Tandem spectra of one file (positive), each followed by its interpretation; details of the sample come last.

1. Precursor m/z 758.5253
255.232 100 C16H31O2+
73.029 35 C3H5O2+
89.060 11 C4H9O2+
256.235 7
133.086 5
Assignment: Likely formula C37H72O14 ([M+NH4]+, ion C37H76NO14+). Retention time: 7.6 min.
Candidates for C37H72O14 [M+NH4]+, with the chance of each: CCCCCCCCCCCCCC(=O)OCCOCCOCCOCCOCCOCCOCCOCCOCCOCCOCCC(=O)O (in silico) 0.06; CCCCCCCCCCCCCC(=O)OCCOCCOCCOCCOCCOCCOCCOCCOCCOCCOCC(=O)OC (in silico) 0.04; none of these 0.90

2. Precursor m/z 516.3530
103.039 100 C4H7O3+
87.044 60 C4H7O2+
89.060 42
71.086 39 C5H11+
121.065 36 C8H9O+
131.070 36 C6H11O3+
85.101 26 C6H13+
133.086 26
165.091 24 C10H13O2+
241.143 21 C13H21O4+
Assignment: [M+NH4]+ of C27H46O8; a weak lead is CCCCCCCCCc1ccc(OCCOCCOCCOCCOCCOCC(=O)O)cc1 or something close to it. Retention time: 6.7 min.
Candidates for C27H46O8 [M+NH4]+, with the chance of each: CCCCCCCCCc1ccc(OCCOCCOCCOCCOCCOCC(=O)O)cc1 0.34; CCCCCCC(C)(C)c1ccc(OCCOCCOCCOCCOCCOCC(=O)O)cc1 (in silico) 0.03; none of these 0.63

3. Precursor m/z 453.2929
453.294 100 precursor
385.178 30
128.032 19 C3H7NNaO3+
366.261 17 C19H37NNaO4+
435.282 7 C22H40N2NaO5+
103.039 6 C4H7O3+
393.220 5
171.138 5 C10H19O2+
89.060 5
386.181 5
Assignment: Likely formula C22H42N2O6 ([M+Na]+, ion C22H42N2NaO6+). Retention time: 6.2 min.
Candidates for C22H42N2O6 [M+Na]+, with the chance of each: N-3-hydroxy-13-methyl-hexadecanoyl glycyl-serine, CC(C)CCCCCCCCCCCC(O)CC(=O)NCC(=O)NC(CO)C(=O)O 0.10; none of these 0.90

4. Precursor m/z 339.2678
283.114 100
95.085 82 C7H11+
81.070 71 C6H9+
137.132 63 C10H17+
279.156 63
339.267 59 precursor
321.257 41 C24H33+
279.192 24
171.138 22
67.054 15 C5H7+
Assignment: Tentative composition C24H35O+. This scan alone may not settle the call. Retention time: 5.6 min.

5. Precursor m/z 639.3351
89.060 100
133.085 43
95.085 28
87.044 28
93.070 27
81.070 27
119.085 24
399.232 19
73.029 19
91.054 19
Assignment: Fragments with one fitting formula: 119.085 C9H11+, 95.085 C7H11+, 93.070 C7H9+, 91.054 C7H7+, 89.060 C4H9O2+, 87.044 C4H7O2+, 81.070 C6H9+, 73.029 C3H5O2+. Retention time: 6.7 min.

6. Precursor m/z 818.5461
227.200 100 C14H27O2+
73.029 41 C3H5O2+
89.060 17 C4H9O2+
87.044 7 C4H7O2+
133.086 7
228.204 6
131.085 5 C10H11+
81.070 5 C6H9+
381.278 4 C26H37O2+
95.086 4 C7H11+
Assignment: [M+NH4]+ of C39H76O16; a weak lead is CCCCCCCCCCCC(=O)OCCOCCOCCOCCOCCOCCOCCOCCOCCOCCOCCOCCOCCC(=O)O or something close to it. Retention time: 6.9 min.
Candidates for C39H76O16 [M+NH4]+, with the chance of each: CCCCCCCCCCCC(=O)OCCOCCOCCOCCOCCOCCOCCOCCOCCOCCOCCOCCOCCC(=O)O 0.20; CCCCCCCCCCCC(=O)OCCOCCOCCOCCOCCOCCOCCOCCOCCOCCOCCOCCOCC(=O)OC 0.19; none of these 0.61

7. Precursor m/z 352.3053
89.060 100
195.122 73 C8H19O5+
133.086 46
71.086 18 C5H11+
85.101 17 C6H13+
57.070 16 C4H9+
177.112 8
151.096 8 C6H15O4+
95.085 8 C7H11+
335.279 7 C18H39O5+
Assignment: [M+NH4]+ of C18H38O5; a weak lead is 2-[2-[2-(2-decoxyethoxy)ethoxy]ethoxy]ethanol, CCCCCCCCCCOCCOCCOCCOCCO or something close to it. Retention time: 6.1 min.
Candidates for C18H38O5 [M+NH4]+, with the chance of each: 2-[2-[2-(2-decoxyethoxy)ethoxy]ethoxy]ethanol, CCCCCCCCCCOCCOCCOCCOCCO 0.58; 2-[2-[2-[2-(8-methylnonoxy)ethoxy]ethoxy]ethoxy]ethanol, CC(C)CCCCCCCOCCOCCOCCOCCO 0.08; none of these 0.34

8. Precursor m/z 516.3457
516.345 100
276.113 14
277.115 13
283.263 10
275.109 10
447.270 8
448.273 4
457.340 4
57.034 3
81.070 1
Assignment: Fragments with one fitting formula: 81.070 C6H9+, 57.034 C3H5O+. Retention time: 7.9 min.

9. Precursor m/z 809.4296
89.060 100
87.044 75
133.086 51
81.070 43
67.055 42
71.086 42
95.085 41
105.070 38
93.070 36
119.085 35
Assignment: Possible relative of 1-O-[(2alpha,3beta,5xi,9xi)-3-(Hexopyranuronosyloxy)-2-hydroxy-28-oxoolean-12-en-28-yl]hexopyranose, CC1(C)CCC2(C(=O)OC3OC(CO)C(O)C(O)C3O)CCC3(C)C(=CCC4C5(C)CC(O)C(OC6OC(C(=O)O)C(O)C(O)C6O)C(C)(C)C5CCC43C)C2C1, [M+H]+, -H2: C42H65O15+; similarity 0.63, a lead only. Fragments with one fitting formula: 119.085 C9H11+, 105.070 C8H9+, 95.085 C7H11+, 93.070 C7H9+, 89.060 C4H9O2+, 87.044 C4H7O2+, 81.070 C6H9+, 71.086 C5H11+, 67.055 C5H7+. Retention time: 6.9 min.

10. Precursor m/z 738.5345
89.060 100 C4H9O2+
133.086 59
307.262 57 C20H35O2+
87.044 32 C4H7O2+
95.085 22 C7H11+
81.070 18 C6H9+
71.086 17 C5H11+
177.112 17 C8H17O4+
67.054 15 C5H7+
57.070 13 C4H9+
Assignment: [M+NH4]+ of C38H72O12; a weak lead is CCCCCC=CCC=CCCCCCCCC(=O)OCCOCCOCCOCCOCCOCCOCCOCCOCCOCCO or something close to it. Retention time: 7.6 min.
Candidates for C38H72O12 [M+NH4]+, with the chance of each: CCCCCC=CCC=CCCCCCCCC(=O)OCCOCCOCCOCCOCCOCCOCCOCCOCCOCCO 0.65; none of these 0.35

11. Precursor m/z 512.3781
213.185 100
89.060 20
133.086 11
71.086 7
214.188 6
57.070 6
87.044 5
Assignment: Tentative formulas, best first: C25H54NO9+ 0.80. Top candidate: [M+NH4]+ of C25H50O9. If C25H54NO9+: main product ions: 213.185 C13H25O2+, 89.060 C4H9O2+, 87.044 C4H7O2+, 71.086 C5H11+, 57.070 C4H9+. Retention time: 6.2 min.

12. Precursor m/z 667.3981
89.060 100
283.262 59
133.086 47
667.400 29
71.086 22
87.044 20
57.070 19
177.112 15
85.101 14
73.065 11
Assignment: Fragments with one fitting formula: 89.060 C4H9O2+, 87.044 C4H7O2+, 85.101 C6H13+, 73.065 C4H9O+, 71.086 C5H11+, 57.070 C4H9+. Retention time: 7.9 min.

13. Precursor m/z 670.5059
255.232 100 C16H31O2+
89.060 49 C4H9O2+
103.039 34 C4H7O3+
133.086 27
313.237 25 C18H33O4+
87.044 23 C4H7O2+
256.234 16
71.086 14 C5H11+
81.070 12 C6H9+
57.070 11 C4H9+
Assignment: [M+NH4]+ of C34H68O11; a weak lead is CCCCCCCCCCCCCCCC(=O)OCCOCCOCCOCCOCCOCCOCCOCCOCCO or something close to it. Retention time: 7.3 min.
Candidates for C34H68O11 [M+NH4]+, with the chance of each: CCCCCCCCCCCCCCCC(=O)OCCOCCOCCOCCOCCOCCOCCOCCOCCO 0.08; CCCCCCCCCCCCCC(=O)OCCOCCOCCOCCOCCOCCOCCOCCOCCOCC (in silico) 0.05; none of these 0.87

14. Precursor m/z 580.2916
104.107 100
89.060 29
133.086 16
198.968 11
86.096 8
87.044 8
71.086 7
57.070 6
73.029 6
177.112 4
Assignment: Tentative formulas, best first: C28H47NNaO8S+ 0.14. Fragments with one fitting formula: 104.107 C5H14NO+, 89.060 C4H9O2+, 87.044 C4H7O2+, 86.096 C5H12N+, 73.029 C3H5O2+, 71.086 C5H11+, 57.070 C4H9+. Retention time: 6.2 min.

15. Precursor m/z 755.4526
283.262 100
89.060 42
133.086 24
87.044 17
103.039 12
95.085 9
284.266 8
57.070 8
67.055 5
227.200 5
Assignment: Tentative formulas, best first: C35H67N2O15+ 0.18. Fragments with one fitting formula: 103.039 C4H7O3+, 95.085 C7H11+, 89.060 C4H9O2+, 87.044 C4H7O2+, 57.070 C4H9+. Retention time: 7.8 min.

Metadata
Organism: Homo sapiens
MS platform: Q Exactive
Study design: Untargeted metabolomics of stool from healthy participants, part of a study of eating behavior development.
Run details: extract: ethanol-water (9:1); method: C18 RP-UHPLC, Q Exactive, positive mode; material: stool; clinical group: healthy
Title: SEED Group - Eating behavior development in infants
